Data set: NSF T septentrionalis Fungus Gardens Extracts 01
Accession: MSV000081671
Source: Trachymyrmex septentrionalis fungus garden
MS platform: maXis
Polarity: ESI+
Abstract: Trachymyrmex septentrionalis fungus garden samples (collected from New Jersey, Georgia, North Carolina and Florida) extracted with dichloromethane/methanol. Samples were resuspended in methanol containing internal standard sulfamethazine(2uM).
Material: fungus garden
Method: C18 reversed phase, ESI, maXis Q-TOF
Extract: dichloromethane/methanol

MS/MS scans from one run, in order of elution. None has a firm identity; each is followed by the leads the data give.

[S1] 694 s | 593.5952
310.309 999 C20H40NO+
327.335 223
311.313 209
309.325 106 C20H41N2+
312.317 47
317.170 38
536.466 29
295.017 26
593.586 23
575.556 22
Result: Ion C38H77N2O2+, likely [M+H]+ of C38H76N2O2; structure open. This scan alone may not settle the call. Confidence 0.81.
Ranked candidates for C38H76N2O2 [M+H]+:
  CCCCCCCCCCCCCCCCCC(=O)NCCNC(=O)CCCCCCCCCCCCCCCCC: 0.35
  CC(C)CCCCCCCCCCCCCCC(=O)NCCNC(=O)CCCCCCCCCCCCCCC(C)C: 0.04
  something else: 0.61

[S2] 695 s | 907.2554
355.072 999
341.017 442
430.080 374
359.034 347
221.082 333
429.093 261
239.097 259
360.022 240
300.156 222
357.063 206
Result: Reads as siloxane background ion. This scan alone may not settle the call. Confidence 0.93.

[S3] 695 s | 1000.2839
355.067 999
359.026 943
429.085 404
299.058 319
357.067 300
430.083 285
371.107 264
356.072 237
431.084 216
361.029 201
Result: Reads as siloxane background ion. This scan alone may not settle the call. Confidence 0.93.

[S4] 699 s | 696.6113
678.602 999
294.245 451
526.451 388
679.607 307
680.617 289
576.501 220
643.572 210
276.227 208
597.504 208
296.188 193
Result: Ion formula probably C42H82NO6+.

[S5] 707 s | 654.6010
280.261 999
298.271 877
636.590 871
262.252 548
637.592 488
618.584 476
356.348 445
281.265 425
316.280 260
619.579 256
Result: Ion formula probably C40H80NO5+. This scan alone may not settle the call.

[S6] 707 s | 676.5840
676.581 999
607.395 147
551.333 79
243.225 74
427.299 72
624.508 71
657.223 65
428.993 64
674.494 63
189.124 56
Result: Ion formula probably C40H79NNaO5+. Another ion of the same compound would help confirm this.

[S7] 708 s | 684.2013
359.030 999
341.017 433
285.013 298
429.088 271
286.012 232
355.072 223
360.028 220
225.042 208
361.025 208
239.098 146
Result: Reads as siloxane background ion. This scan alone may not settle the call. Confidence 0.93.

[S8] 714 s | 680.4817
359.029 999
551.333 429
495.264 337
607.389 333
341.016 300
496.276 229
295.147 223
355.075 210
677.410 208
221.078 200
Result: Reads as siloxane background ion. This scan alone may not settle the call. Confidence 0.93.

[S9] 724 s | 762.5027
621.481 999
599.501 501
622.485 449
719.461 370 C39H69NaO8P+ (loss of C2H5N)
184.073 354
762.502 286 C41H74NNaO8P+ precursor
439.227 247
600.523 191
759.580 153
699.469 149 C40H69NaO6P+ (loss of CH5NO2)
Result: Ion formula probably C41H74NNaO8P+. Class: Glycerophospholipids. Confidence 0.81.

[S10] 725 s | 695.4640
523.471 999
524.478 490
575.502 488 C35H68NaO4+ (loss of C2HO4P)
598.482 465
551.513 272
576.516 267
597.483 241 C37H66NaO4+ (loss of H3PO4)
239.236 198 C16H31O+
693.460 188
695.470 173
Result: Tentatively the lipid PA 34:2 (C37H69O8P, [M+Na]+). This scan alone may not settle the call. Confidence 0.68.

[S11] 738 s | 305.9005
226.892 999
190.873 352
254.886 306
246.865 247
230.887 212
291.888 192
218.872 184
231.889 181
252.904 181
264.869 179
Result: Reads as inorganic or metal-containing ion. Confidence 0.65.

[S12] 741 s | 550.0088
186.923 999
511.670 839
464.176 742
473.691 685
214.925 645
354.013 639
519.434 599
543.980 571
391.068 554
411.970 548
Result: Reads as inorganic or metal-containing ion. Confidence 0.65.
